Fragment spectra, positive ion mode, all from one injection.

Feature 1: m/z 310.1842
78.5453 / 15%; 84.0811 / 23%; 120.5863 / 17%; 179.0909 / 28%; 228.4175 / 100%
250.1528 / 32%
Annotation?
The ion is C12H25N5NaO3+. This ion alone may not settle the call. Much of the strong signal is not assigned to this ion. RT = 676 s Energy setting: 50.

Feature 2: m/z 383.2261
70.0650 / 77% = C4H8N+; 110.0713 / 65% = C5H8N3+; 151.0841 / 92% = C6H12N2NaO+; 178.1150 / 35%; 226.1157 / 37% = C8H17N3NaO3+
270.1431 / 91% = C10H21N3NaO4+; 339.1987 / 51%; 383.2275 / 100% = C16H32N4NaO5+ (precursor)
Annotation?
[M+Na]+ of C16H32N4O5; a weak lead is Thr-Lys-Ile, CCC(C)C(NC(=O)C(CCCCN)NC(=O)C(N)C(C)O)C(=O)O or something close to it. Class: Polypeptides. Confidence 0.50. RT = 681 s Energy setting: 50.
Ranked candidates for C16H32N4O5 [M+Na]+: Thr-Lys-Ile, CCC(C)C(NC(=O)C(CCCCN)NC(=O)C(N)C(C)O)C(=O)O 6%; Thr-Lys-Leu, CC(C)CC(NC(=O)C(CCCCN)NC(=O)C(N)C(C)O)C(=O)O 4%; something else 90%

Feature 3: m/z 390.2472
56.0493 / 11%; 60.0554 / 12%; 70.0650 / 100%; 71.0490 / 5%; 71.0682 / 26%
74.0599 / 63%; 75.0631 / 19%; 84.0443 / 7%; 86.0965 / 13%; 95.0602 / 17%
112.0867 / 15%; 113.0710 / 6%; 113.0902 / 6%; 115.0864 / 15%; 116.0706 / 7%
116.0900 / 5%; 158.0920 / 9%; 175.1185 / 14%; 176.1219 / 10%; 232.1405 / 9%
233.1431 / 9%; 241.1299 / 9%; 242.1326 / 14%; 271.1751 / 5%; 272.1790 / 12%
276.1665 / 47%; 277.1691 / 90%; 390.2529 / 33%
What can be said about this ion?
Low-mass fragments fit 158.0920 C6H12N3O2+, 116.0706 C5H10NO2+, 115.0864 C5H11N2O+, 113.0710 C5H9N2O+, 112.0867 C5H10N3+, 95.0602 C5H7N2+, 86.0965 C5H12N+, 84.0443 C4H6NO+, 74.0599 C3H8NO+, 70.0650 C4H8N+, 56.0493 C3H6N+. Commonly read as 70.0650 (proline immonium), though other structures fit. Formula: undetermined. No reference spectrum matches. RT = 682 s Energy setting: 50.

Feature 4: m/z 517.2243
68.9175 / 18%; 70.0652 / 39% = C4H8N+; 86.0601 / 100% = C4H8NO+; 143.0821 / 51% = C6H11N2O2+; 166.0335 / 19%
171.0772 / 48% = C7H11N2O3+; 242.1149 / 25% = C12H18O5+•; 292.3570 / 19%; 395.0118 / 19%; 416.2374 / 21% = C17H32N6O6+•
What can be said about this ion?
Ion C20H33N6O10+, likely [M+H]+ of C20H32N6O10; structure open. Class: Carboxylic acids and derivatives. A better scan would help confirm this. Confidence 0.90. RT = 693 s Energy setting: 50.

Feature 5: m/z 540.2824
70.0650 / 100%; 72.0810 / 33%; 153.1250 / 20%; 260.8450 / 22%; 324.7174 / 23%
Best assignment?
Low-mass fragments fit 72.0810 C4H10N+, 70.0650 C4H8N+. Commonly read as 70.0650 (proline immonium), though other structures fit. Formula: undetermined. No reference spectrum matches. RT = 715 s Energy setting: 50.

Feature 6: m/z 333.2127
56.0496 / 16% = C3H6N+; 58.0651 / 29% = C3H8N+; 82.0652 / 29% = C5H8N+; 86.0962 / 100% = C5H12N+; 91.0541 / 56% = C7H7+
92.0574 / 27%; 100.0755 / 32% = C5H10NO+; 128.0705 / 67% = C6H10NO2+; 143.1180 / 48% = C7H15N2O+; 145.0971 / 38% = C6H13N2O2+
163.1087 / 21%; 198.8935 / 9%; 241.2733 / 11%; 270.0960 / 11%; 307.6749 / 11%
What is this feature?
Best ion formula, uncertain: C14H29N4O5+. Confidence 0.53. RT = 719 s Energy setting: 50.

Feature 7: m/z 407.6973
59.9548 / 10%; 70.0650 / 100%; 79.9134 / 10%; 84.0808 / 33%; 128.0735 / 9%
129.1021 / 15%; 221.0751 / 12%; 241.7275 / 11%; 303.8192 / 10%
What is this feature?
Low-mass fragments fit 129.1021 C6H13N2O+, 84.0808 C5H10N+, 70.0650 C4H8N+. Commonly read as 84.0808 (lysine or pipecolate immonium), 70.0650 (proline immonium), though other structures fit. Formula: undetermined. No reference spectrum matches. RT = 730 s Energy setting: 50.

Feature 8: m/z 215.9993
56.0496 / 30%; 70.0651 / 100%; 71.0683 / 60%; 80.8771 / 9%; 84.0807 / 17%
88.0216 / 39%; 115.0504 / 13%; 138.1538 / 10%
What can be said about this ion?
Formula: undetermined. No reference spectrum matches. The spectrum may be mixed. RT = 731 s Energy setting: 50.

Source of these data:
Sample origin: Escherichia coli
Acquired on: Thermo Orbitrap Exploris 240
Material: culture supernatant
Time: 4 h
Strain: clinical isolate
Treatment: untreated growth control
Study: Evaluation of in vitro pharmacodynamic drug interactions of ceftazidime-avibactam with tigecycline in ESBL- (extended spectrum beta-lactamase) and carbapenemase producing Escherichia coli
